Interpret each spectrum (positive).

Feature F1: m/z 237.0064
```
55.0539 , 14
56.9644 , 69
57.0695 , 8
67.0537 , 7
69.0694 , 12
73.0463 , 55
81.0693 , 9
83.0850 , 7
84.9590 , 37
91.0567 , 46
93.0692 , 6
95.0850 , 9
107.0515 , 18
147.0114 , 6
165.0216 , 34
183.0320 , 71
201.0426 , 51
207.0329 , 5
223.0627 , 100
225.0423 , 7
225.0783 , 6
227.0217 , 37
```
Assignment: Likely calcium adduct ion: CaC9H9O5+. RT = 475 s

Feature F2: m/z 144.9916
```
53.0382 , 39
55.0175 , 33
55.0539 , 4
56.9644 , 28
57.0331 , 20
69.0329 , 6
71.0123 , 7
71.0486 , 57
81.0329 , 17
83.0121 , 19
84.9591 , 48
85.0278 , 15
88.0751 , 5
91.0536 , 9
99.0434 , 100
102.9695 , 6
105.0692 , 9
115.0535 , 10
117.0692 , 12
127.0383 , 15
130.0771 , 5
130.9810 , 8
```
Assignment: Fragments with one fitting formula: 83.0121 C4H3O2+, 71.0123 C3H3O2+. RT = 475 s

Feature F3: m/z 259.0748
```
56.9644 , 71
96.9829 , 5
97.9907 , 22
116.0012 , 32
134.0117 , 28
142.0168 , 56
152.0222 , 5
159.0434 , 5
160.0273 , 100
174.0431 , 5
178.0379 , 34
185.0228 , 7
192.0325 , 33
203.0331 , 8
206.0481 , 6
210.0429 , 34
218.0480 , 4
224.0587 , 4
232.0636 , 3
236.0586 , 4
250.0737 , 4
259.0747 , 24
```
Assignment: Likely calcium adduct ion: CaC12H15N2O2+. RT = 477 s

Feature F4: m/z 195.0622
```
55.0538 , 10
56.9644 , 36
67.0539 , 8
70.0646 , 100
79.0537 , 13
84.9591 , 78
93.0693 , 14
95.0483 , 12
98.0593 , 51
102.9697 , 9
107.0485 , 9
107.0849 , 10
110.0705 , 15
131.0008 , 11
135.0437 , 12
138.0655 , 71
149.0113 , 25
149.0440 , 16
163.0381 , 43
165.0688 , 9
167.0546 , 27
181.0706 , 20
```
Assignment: Fragments with one fitting formula: 149.0440 C5H9O5+, 138.0655 C6H8N3O+, 95.0483 C6H7O+, 93.0693 C7H9+, 79.0537 C6H7+, 67.0539 C5H7+, 55.0538 C4H7+. RT = 474 s

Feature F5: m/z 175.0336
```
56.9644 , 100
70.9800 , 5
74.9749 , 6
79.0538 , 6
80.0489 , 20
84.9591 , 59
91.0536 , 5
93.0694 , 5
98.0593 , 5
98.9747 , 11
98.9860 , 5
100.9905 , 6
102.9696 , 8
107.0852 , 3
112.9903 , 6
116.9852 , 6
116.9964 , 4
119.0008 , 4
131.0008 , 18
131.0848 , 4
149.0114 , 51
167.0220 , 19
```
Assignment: Likely calcium adduct ion: CaC5H13NOS+. RT = 475 s

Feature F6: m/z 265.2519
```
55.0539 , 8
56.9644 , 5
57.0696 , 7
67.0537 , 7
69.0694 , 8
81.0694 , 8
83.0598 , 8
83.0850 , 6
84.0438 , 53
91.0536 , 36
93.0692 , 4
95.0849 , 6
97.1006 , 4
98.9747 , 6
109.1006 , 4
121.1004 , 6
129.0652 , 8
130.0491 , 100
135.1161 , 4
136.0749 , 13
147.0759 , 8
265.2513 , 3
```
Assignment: Ion formula C18H33O+; adduct and structure open. A better scan would help confirm this. Some main peaks are unassigned, so the spectrum may be mixed. RT = 475 s

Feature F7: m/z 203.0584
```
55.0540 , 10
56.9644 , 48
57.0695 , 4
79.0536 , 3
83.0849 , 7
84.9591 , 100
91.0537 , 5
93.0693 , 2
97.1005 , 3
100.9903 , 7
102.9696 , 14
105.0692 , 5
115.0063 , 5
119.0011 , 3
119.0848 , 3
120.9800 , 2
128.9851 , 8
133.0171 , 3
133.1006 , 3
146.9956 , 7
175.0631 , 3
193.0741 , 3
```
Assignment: Likely calcium adduct ion: CaC7H15O4+. RT = 475 s

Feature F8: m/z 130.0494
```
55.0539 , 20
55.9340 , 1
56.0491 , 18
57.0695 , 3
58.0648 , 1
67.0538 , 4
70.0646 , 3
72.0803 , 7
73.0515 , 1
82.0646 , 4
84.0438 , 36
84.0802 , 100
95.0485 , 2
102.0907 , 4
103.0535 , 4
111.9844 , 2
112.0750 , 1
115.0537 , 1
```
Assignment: Ion formula C5H8NO3+; adduct and structure open. Possibly formed in the source. RT = 474 s

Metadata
Source: Homo sapiens
MS platform: Orbitrap Fusion Lumos
Study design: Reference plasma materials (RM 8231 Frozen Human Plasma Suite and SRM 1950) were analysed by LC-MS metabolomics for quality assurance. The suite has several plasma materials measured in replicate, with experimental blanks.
Sample: material: plasma (NIST SRM 1950); method: C18 HSS T3, positive mode; extract: cold ethanol protein precipitation
Project: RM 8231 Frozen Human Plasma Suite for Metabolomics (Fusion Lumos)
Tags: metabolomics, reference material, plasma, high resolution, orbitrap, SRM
